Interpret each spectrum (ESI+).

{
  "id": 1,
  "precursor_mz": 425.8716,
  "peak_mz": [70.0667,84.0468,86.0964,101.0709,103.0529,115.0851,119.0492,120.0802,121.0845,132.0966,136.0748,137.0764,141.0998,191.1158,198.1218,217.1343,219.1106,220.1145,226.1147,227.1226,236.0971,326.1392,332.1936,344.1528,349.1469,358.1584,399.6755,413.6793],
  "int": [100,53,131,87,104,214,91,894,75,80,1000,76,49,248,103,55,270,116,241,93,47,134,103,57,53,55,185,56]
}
Fragments with one fitting formula: 115.0851 C5H11N2O+, 101.0709 C4H9N2O+, 86.0964 C5H12N+, 70.0667 C4H8N+. No confident formula. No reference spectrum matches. Elutes at 4.0 min.

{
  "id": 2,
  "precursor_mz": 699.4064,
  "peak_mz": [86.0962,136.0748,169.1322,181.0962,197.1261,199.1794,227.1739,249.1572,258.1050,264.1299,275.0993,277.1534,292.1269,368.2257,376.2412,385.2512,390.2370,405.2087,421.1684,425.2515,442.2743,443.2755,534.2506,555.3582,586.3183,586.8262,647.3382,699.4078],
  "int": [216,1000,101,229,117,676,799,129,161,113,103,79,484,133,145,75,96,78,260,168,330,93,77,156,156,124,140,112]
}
Fragments with one fitting formula: 86.0962 C5H12N+. Often a marker: 86.0962 (leucine or isoleucine immonium); isomers are possible. No confident formula. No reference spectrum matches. Elutes at 3.8 min.

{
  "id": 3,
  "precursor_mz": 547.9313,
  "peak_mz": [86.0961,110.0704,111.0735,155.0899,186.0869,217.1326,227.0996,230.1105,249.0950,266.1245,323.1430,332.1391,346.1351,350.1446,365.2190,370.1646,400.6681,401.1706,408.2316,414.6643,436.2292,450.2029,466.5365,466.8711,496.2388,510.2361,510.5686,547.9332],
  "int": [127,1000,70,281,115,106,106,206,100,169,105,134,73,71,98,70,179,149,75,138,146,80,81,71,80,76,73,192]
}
Fragments with one fitting formula: 86.0961 C5H12N+. No confident formula. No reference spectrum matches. Elutes at 3.8 min.

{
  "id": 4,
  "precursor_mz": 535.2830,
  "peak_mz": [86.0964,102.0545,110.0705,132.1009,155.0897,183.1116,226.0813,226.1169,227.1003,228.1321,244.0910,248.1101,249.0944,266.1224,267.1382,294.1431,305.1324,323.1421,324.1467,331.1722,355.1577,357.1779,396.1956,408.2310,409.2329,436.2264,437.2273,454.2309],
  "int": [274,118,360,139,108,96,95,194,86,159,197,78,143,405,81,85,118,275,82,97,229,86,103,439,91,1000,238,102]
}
Fragments with one fitting formula: 102.0545 C4H8NO2+, 86.0964 C5H12N+. Often a marker: 86.0964 (leucine or isoleucine immonium); isomers are possible. No confident formula. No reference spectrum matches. Elutes at 3.8 min.

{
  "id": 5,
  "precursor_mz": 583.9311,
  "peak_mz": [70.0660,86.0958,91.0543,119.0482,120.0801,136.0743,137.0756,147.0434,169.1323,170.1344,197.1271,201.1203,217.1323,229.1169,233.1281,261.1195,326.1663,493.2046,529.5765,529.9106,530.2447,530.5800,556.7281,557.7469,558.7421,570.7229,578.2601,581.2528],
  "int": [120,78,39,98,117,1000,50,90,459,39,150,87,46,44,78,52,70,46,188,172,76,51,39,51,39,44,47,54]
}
Fragments with one fitting formula: 86.0958 C5H12N+, 70.0660 C4H8N+. No confident formula. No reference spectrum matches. Elutes at 3.9 min.

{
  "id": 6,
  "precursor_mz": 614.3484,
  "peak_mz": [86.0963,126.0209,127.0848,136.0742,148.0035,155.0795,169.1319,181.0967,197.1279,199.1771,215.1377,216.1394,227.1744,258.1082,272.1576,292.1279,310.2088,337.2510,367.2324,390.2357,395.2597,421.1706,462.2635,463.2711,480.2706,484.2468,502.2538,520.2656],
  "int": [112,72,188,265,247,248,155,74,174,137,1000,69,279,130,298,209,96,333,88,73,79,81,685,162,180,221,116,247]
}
Tentative composition C27H48N7O9+. This spectrum alone may not be enough to confirm it. Confidence 0.54. Elutes at 4.0 min.
Annotated peaks: m/z 227.1744 C12H23N2O2+ | m/z 215.1377 C10H19N2O3+ | m/z 197.1279 C10H17N2O2+ | m/z 181.0967 C9H13N2O2+ | m/z 169.1319 C9H17N2O+ | m/z 136.0742 C8H10NO+ | m/z 86.0963 C5H12N+

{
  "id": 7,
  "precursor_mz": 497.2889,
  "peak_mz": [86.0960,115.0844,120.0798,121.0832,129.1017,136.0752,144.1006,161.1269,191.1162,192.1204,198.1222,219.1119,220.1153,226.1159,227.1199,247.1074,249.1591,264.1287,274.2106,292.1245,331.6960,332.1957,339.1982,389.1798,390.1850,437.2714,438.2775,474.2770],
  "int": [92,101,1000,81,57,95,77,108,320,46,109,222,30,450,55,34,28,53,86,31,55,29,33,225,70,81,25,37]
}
Fragments with one fitting formula: 115.0844 C5H11N2O+, 86.0960 C5H12N+. No confident formula. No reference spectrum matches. Elutes at 3.8 min.

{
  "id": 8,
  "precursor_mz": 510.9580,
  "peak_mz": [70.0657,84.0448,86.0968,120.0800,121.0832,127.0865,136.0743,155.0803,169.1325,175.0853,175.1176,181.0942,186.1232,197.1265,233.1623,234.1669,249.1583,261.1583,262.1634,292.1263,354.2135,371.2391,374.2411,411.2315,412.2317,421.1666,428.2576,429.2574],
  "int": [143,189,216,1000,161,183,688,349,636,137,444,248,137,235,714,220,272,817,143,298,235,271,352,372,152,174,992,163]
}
Fragments with one fitting formula: 86.0968 C5H12N+, 84.0448 C4H6NO+, 70.0657 C4H8N+. Often a marker: 86.0968 (leucine or isoleucine immonium), 84.0448 (glutamate or glutamine fragment); isomers are possible. No confident formula. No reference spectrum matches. Elutes at 4.0 min.

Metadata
Source: Mus musculus
Acquired on: impact
Run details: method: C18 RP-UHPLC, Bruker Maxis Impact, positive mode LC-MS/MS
Tags: GNPS, Metabolomics, mus musculus
